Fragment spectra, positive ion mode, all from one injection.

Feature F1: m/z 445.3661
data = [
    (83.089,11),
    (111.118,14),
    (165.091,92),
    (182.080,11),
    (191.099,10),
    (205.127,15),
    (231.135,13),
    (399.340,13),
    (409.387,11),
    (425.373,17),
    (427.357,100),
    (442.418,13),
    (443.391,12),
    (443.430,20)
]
Tentative composition C29H49O3+. Estimated probability 0.80. Retention time: 10.0 min.
Peak formulas, by exact mass: 165.091 C10H13O2+; 231.135 C15H19O2+; 427.357 C29H47O2+ (H2O lost)

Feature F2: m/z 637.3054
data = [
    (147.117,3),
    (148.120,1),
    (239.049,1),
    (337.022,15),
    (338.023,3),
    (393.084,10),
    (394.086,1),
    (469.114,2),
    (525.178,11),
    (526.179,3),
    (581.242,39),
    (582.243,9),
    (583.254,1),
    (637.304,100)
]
Tentative composition C23H46N6NaO13+. A better scan would help confirm this. Estimated probability 0.70. Retention time: 10.2 min.
Chance of each structure for C23H46N6O13 [M+Na]+: Neomycin, NCC1OC(OC2C(CO)OC(OC3C(O)C(N)CC(N)C3OC3OC(CN)C(O)C(O)C3N)C2O)C(N)C(O)C1O 16%; something else 84%
Peak formulas, by exact mass: 147.117 C11H15+; 469.114 C11H22N6NaO13+ (C12H24 lost); 525.178 C15H30N6NaO13+ (C8H16 lost); 637.304 C23H46N6NaO13+ (precursor)

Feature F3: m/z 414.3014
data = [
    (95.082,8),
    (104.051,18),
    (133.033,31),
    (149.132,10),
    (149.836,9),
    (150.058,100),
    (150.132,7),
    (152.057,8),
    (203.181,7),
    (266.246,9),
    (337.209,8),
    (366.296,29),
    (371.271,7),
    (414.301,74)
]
Probably FA 18:1 amide of methionine, C23H43NO3S, as [M+H]+. Estimated probability 0.75. Retention time: 10.0 min.
Peak formulas, by exact mass: 104.051 C4H10NS+; 149.132 C11H17+; 150.058 C5H12NO2S+; 203.181 C12H27S+; 266.246 C17H32NO+ (C6H12O2S lost); 366.296 C22H40NO3+ (CH4S lost); 414.301 C23H44NO3S+ (precursor)

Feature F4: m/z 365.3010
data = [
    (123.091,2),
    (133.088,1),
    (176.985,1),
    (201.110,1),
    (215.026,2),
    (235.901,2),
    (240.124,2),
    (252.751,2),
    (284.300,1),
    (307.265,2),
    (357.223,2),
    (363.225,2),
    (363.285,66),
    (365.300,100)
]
Composition C21H42NaO3+; not identified further. Another ion of the same compound would help confirm this. Retention time: 10.4 min.

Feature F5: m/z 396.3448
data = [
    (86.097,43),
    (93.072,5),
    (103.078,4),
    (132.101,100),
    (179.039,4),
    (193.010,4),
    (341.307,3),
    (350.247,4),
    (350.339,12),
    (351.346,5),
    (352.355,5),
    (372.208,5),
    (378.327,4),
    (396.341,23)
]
A weak lead: FA 18:1 amide of leucine, C24H45NO3, [M+H]+. A better scan would help confirm this. Estimated probability 0.69. Retention time: 10.4 min.
Peak formulas, by exact mass: 86.097 C5H12N+; 132.101 C6H14NO2+; 350.339 C23H44NO+ (CH2O2 lost); 352.355 C23H46NO+ (CO2 lost); 396.341 C24H46NO3+ (precursor)

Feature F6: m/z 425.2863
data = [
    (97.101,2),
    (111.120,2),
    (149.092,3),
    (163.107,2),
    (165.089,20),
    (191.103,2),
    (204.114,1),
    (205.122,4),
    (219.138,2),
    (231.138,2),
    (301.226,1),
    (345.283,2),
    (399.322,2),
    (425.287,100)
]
Fragments with one fitting formula: 97.101 C7H13+. Retention time: 10.0 min.

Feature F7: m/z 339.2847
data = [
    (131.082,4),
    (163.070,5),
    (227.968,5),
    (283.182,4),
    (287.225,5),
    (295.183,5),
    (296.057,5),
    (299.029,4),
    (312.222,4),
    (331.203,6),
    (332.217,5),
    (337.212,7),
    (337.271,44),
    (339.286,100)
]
Tentative composition C19H40NaO3+. Another ion of the same compound would help confirm this. Retention time: 10.2 min.

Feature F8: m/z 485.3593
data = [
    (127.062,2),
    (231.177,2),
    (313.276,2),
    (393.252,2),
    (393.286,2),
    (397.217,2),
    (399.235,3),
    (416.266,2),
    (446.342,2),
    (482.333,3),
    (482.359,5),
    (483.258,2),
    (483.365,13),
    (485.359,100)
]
Composition C29H50NaO4+; not identified further. Another ion of the same compound would help confirm this. Retention time: 10.4 min.

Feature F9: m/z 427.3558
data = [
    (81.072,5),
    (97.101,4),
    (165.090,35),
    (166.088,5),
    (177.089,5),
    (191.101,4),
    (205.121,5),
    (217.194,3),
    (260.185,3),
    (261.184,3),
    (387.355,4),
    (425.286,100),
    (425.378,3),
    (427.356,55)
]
Composition C29H47O2+; not identified further. A better scan would help confirm this. Retention time: 10.1 min.

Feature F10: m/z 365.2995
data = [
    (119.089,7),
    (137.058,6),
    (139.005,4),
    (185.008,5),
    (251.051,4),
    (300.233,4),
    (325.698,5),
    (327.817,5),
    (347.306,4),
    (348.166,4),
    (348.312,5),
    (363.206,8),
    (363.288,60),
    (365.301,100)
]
Tentative composition C21H42NaO3+. A better scan would help confirm this. Retention time: 10.4 min.

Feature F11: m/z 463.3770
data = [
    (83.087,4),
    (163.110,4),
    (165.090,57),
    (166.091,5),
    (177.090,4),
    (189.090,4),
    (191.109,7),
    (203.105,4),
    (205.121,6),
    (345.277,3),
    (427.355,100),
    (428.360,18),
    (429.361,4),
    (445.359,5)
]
Tentatively Cc1c(C)c2c(c(C)c1O)CCC(C)(CCCC(C)CCCC(C)(O)CCCC(C)(C)O)O2 or a related isomer (C29H50O4, [M+H]+). Class: Prenol lipids. Estimated probability 0.51. Retention time: 10.0 min.
Chance of each structure for C29H50O4 [M+H]+: Cc1c(C)c2c(c(C)c1O)CCC(C)(CCCC(C)CCCC(C)(O)CCCC(C)(C)O)O2 37%; CC1=C(C)C(=O)C(CCC(C)(O)CCCC(C)CCCC(C)CCCC(C)(C)O)=C(C)C1=O 10%; Cc1c(C)c2c(c(C)c1O)CCC(C)(CCCC(C)CC(O)CC(C)CCCC(C)(C)O)O2 9%; Cc1c(C)c2c(c(C)c1O)CC(O)C(C)(CCCC(C)CCCC(C)CCCC(C)CO)O2 (in silico) 4%; something else 40%
Peak formulas, by exact mass: 165.090 C10H13O2+; 203.105 C13H15O2+; 205.121 C13H17O2+; 427.355 C29H47O2+ (2 H2O lost)

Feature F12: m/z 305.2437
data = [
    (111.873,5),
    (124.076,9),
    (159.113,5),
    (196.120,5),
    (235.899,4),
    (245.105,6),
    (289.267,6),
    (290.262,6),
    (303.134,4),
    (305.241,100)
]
Composition C18H34NaO2+; not identified further. Another ion of the same compound would help confirm this. Retention time: 10.4 min.

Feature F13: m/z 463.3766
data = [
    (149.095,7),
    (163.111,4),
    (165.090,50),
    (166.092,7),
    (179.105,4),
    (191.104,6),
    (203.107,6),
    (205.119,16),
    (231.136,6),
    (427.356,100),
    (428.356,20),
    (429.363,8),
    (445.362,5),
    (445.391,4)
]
Tentatively Cc1c(C)c2c(c(C)c1O)CCC(C)(CCCC(C)CCCC(C)(O)CCCC(C)(C)O)O2 or a related isomer (C29H50O4, [M+H]+). Class: Prenol lipids. Estimated probability 0.51. Retention time: 10.0 min.
Chance of each structure for C29H50O4 [M+H]+: Cc1c(C)c2c(c(C)c1O)CCC(C)(CCCC(C)CCCC(C)(O)CCCC(C)(C)O)O2 37%; CC1=C(C)C(=O)C(CCC(C)(O)CCCC(C)CCCC(C)CCCC(C)(C)O)=C(C)C1=O 10%; Cc1c(C)c2c(c(C)c1O)CCC(C)(CCCC(C)CC(O)CC(C)CCCC(C)(C)O)O2 9%; Cc1c(C)c2c(c(C)c1O)CC(O)C(C)(CCCC(C)CCCC(C)CCCC(C)CO)O2 (in silico) 4%; something else 40%
Peak formulas, by exact mass: 149.095 C10H13O+; 165.090 C10H13O2+; 179.105 C11H15O2+; 191.104 C12H15O2+; 203.107 C13H15O2+; 205.119 C13H17O2+; 231.136 C15H19O2+; 427.356 C29H47O2+ (2 H2O lost); 445.362 C29H49O3+ (H2O lost)

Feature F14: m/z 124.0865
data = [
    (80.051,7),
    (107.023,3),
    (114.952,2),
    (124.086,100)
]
Composition C6H10N3+; not identified further. A better scan would help confirm this. Retention time: 10.4 min.

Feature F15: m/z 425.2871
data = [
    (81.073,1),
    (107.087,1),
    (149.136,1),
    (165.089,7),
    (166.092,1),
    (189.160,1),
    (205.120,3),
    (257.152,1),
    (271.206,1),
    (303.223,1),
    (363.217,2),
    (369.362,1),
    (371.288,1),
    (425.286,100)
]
Tentative composition C22H42NaO6+. Another ion of the same compound would help confirm this. Retention time: 10.1 min.

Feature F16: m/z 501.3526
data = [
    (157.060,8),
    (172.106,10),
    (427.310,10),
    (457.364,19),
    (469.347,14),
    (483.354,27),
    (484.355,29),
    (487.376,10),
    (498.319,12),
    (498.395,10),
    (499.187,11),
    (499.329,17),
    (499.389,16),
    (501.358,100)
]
Tentative composition C31H49O5+. A better scan would help confirm this. Retention time: 10.3 min.

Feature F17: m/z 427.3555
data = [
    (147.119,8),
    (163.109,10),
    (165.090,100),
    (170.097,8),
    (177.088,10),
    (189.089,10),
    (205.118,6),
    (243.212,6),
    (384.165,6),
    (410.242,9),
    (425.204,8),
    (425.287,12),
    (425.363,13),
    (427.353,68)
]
Tentative composition C29H47O2+. Estimated probability 0.58. Retention time: 10.2 min.
Chance of each structure for C29H46O2 [M+H]+: CC(C)=CCCC(C)=CCCC(C)CCCC1(C)CCc2c(C)c(O)c(C)c(C)c2O1 31%; Cc1c(C)c2c(c(C)c1O)CCC(C)(CCCC(C)CC=CC(C)C=CCC(C)C)O2 4%; C=CC(C(C)CCC=C(C)CCCC(C)C)C1(C)CCc2c(C)c(O)c(C)c(C)c2O1 3%; something else 62%
Peak formulas, by exact mass: 163.109 C11H15O+; 165.090 C10H13O2+; 177.088 C11H13O2+; 189.089 C12H13O2+; 427.353 C29H47O2+ (precursor)

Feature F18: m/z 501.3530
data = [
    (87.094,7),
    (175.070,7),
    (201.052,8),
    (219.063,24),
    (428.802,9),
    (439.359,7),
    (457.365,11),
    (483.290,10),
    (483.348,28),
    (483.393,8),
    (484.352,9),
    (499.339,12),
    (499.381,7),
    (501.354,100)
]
Tentative composition C31H49O5+. A better scan would help confirm this. Retention time: 10.3 min.

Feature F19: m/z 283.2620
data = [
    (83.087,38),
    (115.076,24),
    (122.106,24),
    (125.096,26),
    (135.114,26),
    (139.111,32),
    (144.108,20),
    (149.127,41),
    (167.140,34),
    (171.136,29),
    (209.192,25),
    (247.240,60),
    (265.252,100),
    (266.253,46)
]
Composition C18H35O2+; not identified further. Some main peaks are unassigned, so the spectrum may be mixed. Retention time: 10.4 min.

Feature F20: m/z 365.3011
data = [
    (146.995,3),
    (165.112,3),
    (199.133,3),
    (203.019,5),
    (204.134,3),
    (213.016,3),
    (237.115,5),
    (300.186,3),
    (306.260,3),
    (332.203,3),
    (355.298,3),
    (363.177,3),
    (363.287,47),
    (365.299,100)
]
Tentative composition C21H42NaO3+. A better scan would help confirm this. Retention time: 10.3 min.

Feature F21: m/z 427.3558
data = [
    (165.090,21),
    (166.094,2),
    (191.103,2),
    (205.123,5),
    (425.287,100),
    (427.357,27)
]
Tentative composition C29H47O2+. Some main peaks are unassigned, so the spectrum may be mixed. Retention time: 10.1 min.

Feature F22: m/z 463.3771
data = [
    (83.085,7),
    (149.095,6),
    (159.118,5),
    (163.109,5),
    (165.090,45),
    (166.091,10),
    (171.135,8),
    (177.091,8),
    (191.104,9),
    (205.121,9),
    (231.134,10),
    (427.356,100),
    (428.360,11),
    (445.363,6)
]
Tentatively Cc1c(C)c2c(c(C)c1O)CCC(C)(CCCC(C)CCCC(C)(O)CCCC(C)(C)O)O2 or a related isomer (C29H50O4, [M+H]+). Class: Prenol lipids. Estimated probability 0.51. Retention time: 10.0 min.
Chance of each structure for C29H50O4 [M+H]+: Cc1c(C)c2c(c(C)c1O)CCC(C)(CCCC(C)CCCC(C)(O)CCCC(C)(C)O)O2 37%; CC1=C(C)C(=O)C(CCC(C)(O)CCCC(C)CCCC(C)CCCC(C)(C)O)=C(C)C1=O 10%; Cc1c(C)c2c(c(C)c1O)CCC(C)(CCCC(C)CC(O)CC(C)CCCC(C)(C)O)O2 9%; Cc1c(C)c2c(c(C)c1O)CC(O)C(C)(CCCC(C)CCCC(C)CCCC(C)CO)O2 (in silico) 4%; something else 40%
Peak formulas, by exact mass: 83.085 C6H11+; 149.095 C10H13O+; 163.109 C11H15O+; 165.090 C10H13O2+; 171.135 C10H19O2+; 177.091 C11H13O2+; 191.104 C12H15O2+; 205.121 C13H17O2+; 427.356 C29H47O2+ (2 H2O lost); 445.363 C29H49O3+ (H2O lost)

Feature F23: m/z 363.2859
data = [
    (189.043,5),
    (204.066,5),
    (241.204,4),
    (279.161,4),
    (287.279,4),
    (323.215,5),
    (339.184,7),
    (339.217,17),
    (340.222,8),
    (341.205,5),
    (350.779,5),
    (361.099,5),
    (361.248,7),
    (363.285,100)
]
Tentative composition C21H40NaO3+. Another ion of the same compound would help confirm this. Retention time: 10.4 min.

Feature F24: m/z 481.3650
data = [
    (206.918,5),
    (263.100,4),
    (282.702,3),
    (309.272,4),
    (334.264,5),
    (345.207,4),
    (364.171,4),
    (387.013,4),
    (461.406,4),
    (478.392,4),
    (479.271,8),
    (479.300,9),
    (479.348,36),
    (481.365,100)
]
Tentative composition C32H49O3+. Another ion of the same compound would help confirm this. Retention time: 10.1 min.

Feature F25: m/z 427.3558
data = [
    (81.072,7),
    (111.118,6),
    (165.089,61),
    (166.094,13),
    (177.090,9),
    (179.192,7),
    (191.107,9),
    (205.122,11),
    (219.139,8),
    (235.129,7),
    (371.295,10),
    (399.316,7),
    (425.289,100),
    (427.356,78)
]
Tentative composition C29H47O2+. Retention time: 10.1 min.

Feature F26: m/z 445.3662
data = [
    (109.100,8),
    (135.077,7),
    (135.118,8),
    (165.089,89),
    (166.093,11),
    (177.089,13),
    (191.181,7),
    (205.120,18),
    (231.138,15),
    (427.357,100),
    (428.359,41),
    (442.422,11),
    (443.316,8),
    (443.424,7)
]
Likely formula C29H48O3 ([M+H]+, ion C29H49O3+). Class: Prenol lipids. Estimated probability 0.79. Retention time: 10.1 min.
Chance of each structure for C29H48O3 [M+H]+: Cc1c(C)c2c(c(C)c1O)CC(=O)C(C)(CCCC(C)CCCC(C)CCCC(C)C)O2 4%; Cc1c(C)c2c(c(C)c1O)CCC(C)(CCCC(C)CCCC(C)CCCC(C)C=O)O2 (in silico) 3%; Cc1c(C)c2c(c(C)c1O)CCC(C)(CCCC(C)CCCC(C)CCCC1(C)CO1)O2 (in silico) 3%; something else 90%
Peak formulas, by exact mass: 109.100 C8H13+; 135.118 C10H15+; 165.089 C10H13O2+; 177.089 C11H13O2+; 205.120 C13H17O2+; 231.138 C15H19O2+; 427.357 C29H47O2+ (H2O lost)

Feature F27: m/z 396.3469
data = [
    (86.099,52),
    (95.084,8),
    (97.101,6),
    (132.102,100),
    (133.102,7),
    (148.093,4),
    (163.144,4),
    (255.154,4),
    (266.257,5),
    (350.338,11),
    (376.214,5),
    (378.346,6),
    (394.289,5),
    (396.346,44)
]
Likely formula C24H45NO3 ([M+H]+, ion C24H46NO3+). Class: Carboxylic acids and derivatives. A better scan would help confirm this. Estimated probability 0.92. Retention time: 10.4 min.
Peak formulas, by exact mass: 95.084 C7H11+; 97.101 C7H13+; 132.102 C6H14NO2+; 350.338 C23H44NO+ (CH2O2 lost); 396.346 C24H46NO3+ (precursor)

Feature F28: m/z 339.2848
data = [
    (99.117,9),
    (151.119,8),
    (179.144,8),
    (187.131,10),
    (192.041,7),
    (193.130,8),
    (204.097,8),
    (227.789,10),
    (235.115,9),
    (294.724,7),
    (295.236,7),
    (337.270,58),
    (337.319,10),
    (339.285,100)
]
Tentative composition C19H40NaO3+. Another ion of the same compound would help confirm this. Retention time: 10.3 min.

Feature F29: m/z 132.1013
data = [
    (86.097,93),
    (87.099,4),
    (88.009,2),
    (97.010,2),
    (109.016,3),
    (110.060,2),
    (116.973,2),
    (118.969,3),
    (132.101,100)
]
Tentatively Leucine, CC(C)CC(N)C(=O)O or a related isomer (C6H13NO2, [M+H]+). Class: Carboxylic acids and derivatives. A better scan would help confirm this. Estimated probability 0.59. Retention time: 10.4 min.
Chance of each structure for C6H13NO2 [M+H]+: Leucine, CC(C)CC(N)C(=O)O 59%; Isoleucine, CCC(C)C(N)C(=O)O 5%; something else 36%
Peak formulas, by exact mass: 86.097 C5H12N+ (CH2O2 lost); 132.101 C6H14NO2+ (precursor)

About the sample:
Organism: Mus musculus
Instrument: maXis
Preparation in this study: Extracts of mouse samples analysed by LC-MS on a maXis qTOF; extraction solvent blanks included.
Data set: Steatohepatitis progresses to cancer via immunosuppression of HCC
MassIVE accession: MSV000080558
